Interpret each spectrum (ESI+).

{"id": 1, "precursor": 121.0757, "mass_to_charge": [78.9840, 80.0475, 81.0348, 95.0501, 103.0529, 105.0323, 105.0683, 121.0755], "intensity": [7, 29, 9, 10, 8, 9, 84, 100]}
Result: Ion formula probably C7H9N2+. This ion alone may not settle the call. Some main peaks are unassigned, so the spectrum may be mixed. RT 0.8 min.

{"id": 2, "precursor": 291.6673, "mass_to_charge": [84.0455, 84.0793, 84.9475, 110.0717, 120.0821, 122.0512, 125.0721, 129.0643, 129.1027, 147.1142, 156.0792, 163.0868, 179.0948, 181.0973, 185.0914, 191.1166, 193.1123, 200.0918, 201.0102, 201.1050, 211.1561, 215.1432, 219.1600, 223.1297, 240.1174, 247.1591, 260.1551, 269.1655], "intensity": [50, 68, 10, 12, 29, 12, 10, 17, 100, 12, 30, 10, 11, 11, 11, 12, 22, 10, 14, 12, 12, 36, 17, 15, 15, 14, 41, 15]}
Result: By mass alone: 84.0793 C5H10N+, 84.0455 C4H6NO+. Often a marker: 84.0793 (lysine or pipecolate immonium), 84.0455 (glutamate or glutamine fragment); isomers are possible. No formula scored well. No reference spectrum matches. RT 0.8 min.

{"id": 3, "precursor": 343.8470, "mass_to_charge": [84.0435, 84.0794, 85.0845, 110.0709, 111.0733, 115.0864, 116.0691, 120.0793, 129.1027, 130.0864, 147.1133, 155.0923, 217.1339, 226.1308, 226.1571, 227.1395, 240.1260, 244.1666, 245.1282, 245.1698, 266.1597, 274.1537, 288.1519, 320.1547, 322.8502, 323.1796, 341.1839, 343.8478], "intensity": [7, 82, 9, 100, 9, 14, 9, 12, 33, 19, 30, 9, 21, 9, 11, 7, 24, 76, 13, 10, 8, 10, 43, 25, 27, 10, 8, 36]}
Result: By mass alone: 116.0691 C5H10NO2+, 115.0864 C5H11N2O+, 84.0794 C5H10N+. Often a marker: 84.0794 (lysine or pipecolate immonium); isomers are possible. No formula scored well. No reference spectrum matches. RT 0.8 min.

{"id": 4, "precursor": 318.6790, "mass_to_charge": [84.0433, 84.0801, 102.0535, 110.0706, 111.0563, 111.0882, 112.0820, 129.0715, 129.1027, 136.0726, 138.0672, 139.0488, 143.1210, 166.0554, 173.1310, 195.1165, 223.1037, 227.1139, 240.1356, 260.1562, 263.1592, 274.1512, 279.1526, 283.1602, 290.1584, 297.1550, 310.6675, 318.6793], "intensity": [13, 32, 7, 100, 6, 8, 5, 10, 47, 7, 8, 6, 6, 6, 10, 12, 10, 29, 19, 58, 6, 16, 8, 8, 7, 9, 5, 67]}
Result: By mass alone: 111.0563 C5H7N2O+, 102.0535 C4H8NO2+, 84.0801 C5H10N+. Often a marker: 84.0801 (lysine or pipecolate immonium); isomers are possible. No formula scored well. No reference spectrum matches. RT 0.9 min.

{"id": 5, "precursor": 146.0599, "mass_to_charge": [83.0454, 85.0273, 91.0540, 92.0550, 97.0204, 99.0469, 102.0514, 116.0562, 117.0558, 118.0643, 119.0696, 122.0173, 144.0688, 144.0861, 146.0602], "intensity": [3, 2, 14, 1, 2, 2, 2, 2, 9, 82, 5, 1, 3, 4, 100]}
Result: Ion formula C9H8NO+; adduct and structure open. A better scan would help confirm this. Confidence 0.98. RT 0.9 min.
Peak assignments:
  91.0540 C7H7+ loss of C2HNO
  118.0643 C8H8N+ loss of CO
  146.0602 C9H8NO+ precursor

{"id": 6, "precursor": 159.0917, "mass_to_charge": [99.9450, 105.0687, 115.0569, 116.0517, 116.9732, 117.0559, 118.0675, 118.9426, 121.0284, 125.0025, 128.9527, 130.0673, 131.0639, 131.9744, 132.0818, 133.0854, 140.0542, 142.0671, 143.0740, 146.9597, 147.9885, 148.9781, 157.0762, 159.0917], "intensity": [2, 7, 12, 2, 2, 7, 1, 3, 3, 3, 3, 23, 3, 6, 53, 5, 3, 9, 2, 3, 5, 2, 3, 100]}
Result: Ion formula C10H11N2+; adduct and structure open. A better scan would help confirm this. Confidence 0.98. RT 0.9 min.
Peak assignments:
  105.0687 C8H9+ loss of C2H2N2
  132.0818 C9H10N+ loss of HCN
  159.0917 C10H11N2+ precursor
Chance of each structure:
  1,2,3,4-tetrahydropyrrolo[2,3-b]indole, c1ccc2c3c([nH]c2c1)NCC3 as [M+H]+: 0.17
  2-amino-1-(1H-indol-3-yl)ethanol, NCC(O)c1c[nH]c2ccccc12 as [M+H-H2O]+: 0.03
  something else: 0.80

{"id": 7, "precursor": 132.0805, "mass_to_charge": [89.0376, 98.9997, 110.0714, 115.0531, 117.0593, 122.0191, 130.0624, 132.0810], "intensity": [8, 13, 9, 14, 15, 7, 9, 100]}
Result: Ion formula C9H10N+; adduct and structure open. RT 0.9 min.

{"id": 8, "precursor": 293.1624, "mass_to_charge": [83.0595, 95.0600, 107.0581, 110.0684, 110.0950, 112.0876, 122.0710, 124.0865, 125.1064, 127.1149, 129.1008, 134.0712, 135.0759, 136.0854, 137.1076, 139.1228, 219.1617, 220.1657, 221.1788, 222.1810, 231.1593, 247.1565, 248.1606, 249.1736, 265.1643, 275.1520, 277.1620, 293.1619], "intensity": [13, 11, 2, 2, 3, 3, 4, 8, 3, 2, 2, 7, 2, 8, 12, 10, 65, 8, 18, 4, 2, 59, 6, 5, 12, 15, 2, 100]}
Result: Ion formula C14H21N4O3+; adduct and structure open. Likely class: Carboxylic acids and derivatives. Confidence 0.99. RT 0.9 min.
Peak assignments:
  83.0595 C4H7N2+
  95.0600 C5H7N2+
  110.0950 C7H12N+
  122.0710 C6H8N3+
  124.0865 C6H10N3+
  134.0712 C7H8N3+
  136.0854 C7H10N3+
  137.1076 C8H13N2+
  139.1228 C8H15N2+
  247.1565 C13H19N4O+ loss of CH2O2
  265.1643 C13H21N4O2+ loss of CO
  275.1520 C14H19N4O2+ loss of H2O
  293.1619 C14H21N4O3+ precursor
Chance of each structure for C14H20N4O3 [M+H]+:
  CC(C)CC1NC=CN(C(Cc2cnc[nH]2)C(=O)O)C1=O (in silico): 0.10
  something else: 0.90

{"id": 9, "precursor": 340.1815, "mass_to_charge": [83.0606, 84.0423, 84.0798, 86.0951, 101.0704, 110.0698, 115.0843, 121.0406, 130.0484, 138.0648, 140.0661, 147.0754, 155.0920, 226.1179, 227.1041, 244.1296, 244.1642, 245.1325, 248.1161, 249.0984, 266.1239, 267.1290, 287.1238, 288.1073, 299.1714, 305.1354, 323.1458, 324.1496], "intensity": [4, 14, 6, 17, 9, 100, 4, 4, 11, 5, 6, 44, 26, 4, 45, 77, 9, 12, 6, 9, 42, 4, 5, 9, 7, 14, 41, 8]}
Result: By mass alone: 101.0704 C4H9N2O+, 86.0951 C5H12N+, 84.0798 C5H10N+. Often a marker: 86.0951 (leucine or isoleucine immonium); isomers are possible. No formula scored well. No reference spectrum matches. RT 1.0 min.

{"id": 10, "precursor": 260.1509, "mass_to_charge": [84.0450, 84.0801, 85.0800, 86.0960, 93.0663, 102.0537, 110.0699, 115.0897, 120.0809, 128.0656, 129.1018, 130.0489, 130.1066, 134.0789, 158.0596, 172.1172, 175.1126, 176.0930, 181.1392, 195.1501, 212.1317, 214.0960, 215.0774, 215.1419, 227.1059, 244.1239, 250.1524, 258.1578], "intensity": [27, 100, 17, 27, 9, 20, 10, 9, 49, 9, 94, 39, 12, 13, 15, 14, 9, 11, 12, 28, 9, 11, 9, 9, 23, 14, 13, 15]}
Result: Ion formula probably C12H22NO5+. The call may need more than this one scan. Confidence 0.56. RT 1.0 min.
Peak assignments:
  84.0450 C4H6NO+
  84.0801 C5H10N+
  86.0960 C5H12N+
  102.0537 C4H8NO2+
  120.0809 C8H10N+
  130.0489 C5H8NO3+
  158.0596 C10H8NO+
  176.0930 C7H14NO4+ loss of C5H8O

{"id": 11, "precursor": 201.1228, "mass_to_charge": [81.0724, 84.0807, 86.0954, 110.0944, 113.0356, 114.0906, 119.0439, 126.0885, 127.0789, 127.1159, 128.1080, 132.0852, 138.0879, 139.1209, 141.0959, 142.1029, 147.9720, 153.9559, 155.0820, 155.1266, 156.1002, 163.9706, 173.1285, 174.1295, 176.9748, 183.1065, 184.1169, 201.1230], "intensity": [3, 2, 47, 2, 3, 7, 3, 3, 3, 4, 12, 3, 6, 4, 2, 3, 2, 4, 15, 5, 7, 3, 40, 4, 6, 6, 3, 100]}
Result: C9H17N2O3+; most likely C9H16N2O3 as [M+H]+. No structure assigned. Likely class: Carboxylic acids and derivatives. Confidence 0.82. RT 1.0 min.
Peak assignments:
  84.0807 C5H10N+
  86.0954 C5H12N+
  113.0356 C4H5N2O2+ loss of C5H12O
  114.0906 C6H12NO+ loss of C3H5NO2
  119.0439 C3H7N2O3+ loss of C6H10
  128.1080 C7H14NO+ loss of C2H3NO2
  155.0820 C7H11N2O2+ loss of C2H6O
  156.1002 C8H14NO2+ loss of CH3NO
  173.1285 C8H17N2O2+ loss of CO
  201.1230 C9H17N2O3+ precursor
Chance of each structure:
  CC(C)CC1N=C(O)C(CO)N=C1O as [M+H]+: 0.38
  Ser-Ile, CCC(C)C(NC(=O)C(N)CO)C(=O)O as [M+H-H2O]+: 0.08
  Cyclo-(Ile-Ser), CCC(C)C1NC(=O)C(CO)NC1=O as [M+H]+: 0.03
  something else: 0.51

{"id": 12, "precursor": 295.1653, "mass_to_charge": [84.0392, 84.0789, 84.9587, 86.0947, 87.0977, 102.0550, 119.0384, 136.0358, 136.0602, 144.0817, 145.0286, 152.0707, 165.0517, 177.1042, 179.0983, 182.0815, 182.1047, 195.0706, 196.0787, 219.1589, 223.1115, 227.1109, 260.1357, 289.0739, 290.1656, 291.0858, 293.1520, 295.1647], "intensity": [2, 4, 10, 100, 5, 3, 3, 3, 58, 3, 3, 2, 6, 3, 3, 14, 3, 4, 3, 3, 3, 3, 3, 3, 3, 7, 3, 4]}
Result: [M+H]+ of C15H22N2O4; probably H-Leu-Tyr-OH, CC(C)CC(N)C(=O)NC(Cc1ccc(O)cc1)C(=O)O or a near isomer. Likely class: Carboxylic acids and derivatives. Confidence 0.74. RT 1.0 min.
Peak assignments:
  86.0947 C5H12N+
  136.0602 C4H10NO4+
  182.0815 C9H12NO3+
  295.1647 C15H23N2O4+ precursor
Chance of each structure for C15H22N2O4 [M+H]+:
  H-Leu-Tyr-OH, CC(C)CC(N)C(=O)NC(Cc1ccc(O)cc1)C(=O)O: 0.24
  Ile-Tyr, CCC(C)C(N)C(=O)NC(Cc1ccc(O)cc1)C(=O)O: 0.13
  something else: 0.63

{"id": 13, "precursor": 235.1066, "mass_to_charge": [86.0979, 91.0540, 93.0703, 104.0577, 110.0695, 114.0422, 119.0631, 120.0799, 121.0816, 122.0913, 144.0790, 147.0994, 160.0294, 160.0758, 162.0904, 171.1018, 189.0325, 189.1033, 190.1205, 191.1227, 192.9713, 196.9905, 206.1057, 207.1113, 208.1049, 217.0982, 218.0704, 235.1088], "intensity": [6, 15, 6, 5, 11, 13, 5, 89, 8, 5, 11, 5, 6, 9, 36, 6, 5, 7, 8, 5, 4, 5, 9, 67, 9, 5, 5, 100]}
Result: [M+H]+ of C12H14N2O3; probably CYCLO(-PHE-SER), O=C1NC(Cc2ccccc2)C(=O)NC1CO or a near isomer. Likely class: Carboxylic acids and derivatives. Confidence 0.70. RT 1.1 min.
Peak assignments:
  91.0540 C7H7+
  93.0703 C7H9+
  120.0799 C8H10N+
  144.0790 C10H10N+ loss of C2H5NO3
  160.0758 C10H10NO+ loss of C2H5NO2
  162.0904 C10H12NO+ loss of C2H3NO2
  189.1033 C11H13N2O+ loss of CH2O2
  207.1113 C11H15N2O2+ loss of CO
  217.0982 C12H13N2O2+ loss of H2O
  235.1088 C12H15N2O3+ precursor
Chance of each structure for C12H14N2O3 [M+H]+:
  CYCLO(-PHE-SER), O=C1NC(Cc2ccccc2)C(=O)NC1CO: 0.70
  something else: 0.30

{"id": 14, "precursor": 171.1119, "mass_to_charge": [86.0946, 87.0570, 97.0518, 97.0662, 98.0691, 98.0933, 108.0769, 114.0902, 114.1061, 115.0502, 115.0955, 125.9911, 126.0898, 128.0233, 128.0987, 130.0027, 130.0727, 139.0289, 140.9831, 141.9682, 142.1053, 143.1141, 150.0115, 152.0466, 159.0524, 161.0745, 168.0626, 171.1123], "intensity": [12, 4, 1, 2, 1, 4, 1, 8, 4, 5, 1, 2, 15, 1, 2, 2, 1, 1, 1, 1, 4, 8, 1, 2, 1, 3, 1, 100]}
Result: Ion formula C8H15N2O2+; adduct and structure open. A better scan would help confirm this. Confidence 0.97. RT 1.1 min.
Peak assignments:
  86.0946 C5H12N+ loss of C3H3NO2
  97.0662 C6H9O+ loss of C2H6N2O
  114.0902 C6H12NO+ loss of C2H3NO
  115.0502 C4H7N2O2+ loss of C4H8
  126.0898 C7H12NO+ loss of CH3NO
  171.1123 C8H15N2O2+ precursor
Chance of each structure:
  Gly-Leu, CC(C)CC(NC(=O)CN)C(=O)O as [M+H-H2O]+: 0.23
  Levetiracetam, CCC(C(N)=O)N1CCCC1=O as [M+H]+: 0.05
  3-butylpiperazine-2,5-dione, CCCCC1NC(=O)CNC1=O as [M+H]+: 0.03
  something else: 0.69

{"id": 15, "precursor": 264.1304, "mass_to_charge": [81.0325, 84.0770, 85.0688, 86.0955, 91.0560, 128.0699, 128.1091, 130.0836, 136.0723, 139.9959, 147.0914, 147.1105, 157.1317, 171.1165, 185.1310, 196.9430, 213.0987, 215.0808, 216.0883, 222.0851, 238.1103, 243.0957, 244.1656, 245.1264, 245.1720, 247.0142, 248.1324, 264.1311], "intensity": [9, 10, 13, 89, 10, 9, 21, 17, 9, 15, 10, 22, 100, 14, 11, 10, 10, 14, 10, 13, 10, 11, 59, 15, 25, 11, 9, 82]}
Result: Ion formula C11H19N3NaO3+; adduct and structure open. This ion alone may not settle the call. RT 1.1 min.

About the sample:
Source given for the study: Escherichia coli
Instrument: maXis 4G
Preparation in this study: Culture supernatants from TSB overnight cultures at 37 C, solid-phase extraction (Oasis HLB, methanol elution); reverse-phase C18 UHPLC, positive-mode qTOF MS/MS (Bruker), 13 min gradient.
Extract: solid-phase extraction, methanol eluate
Medium: tryptic soy broth
Material: culture supernatant
Study: AMG Bloom Attack
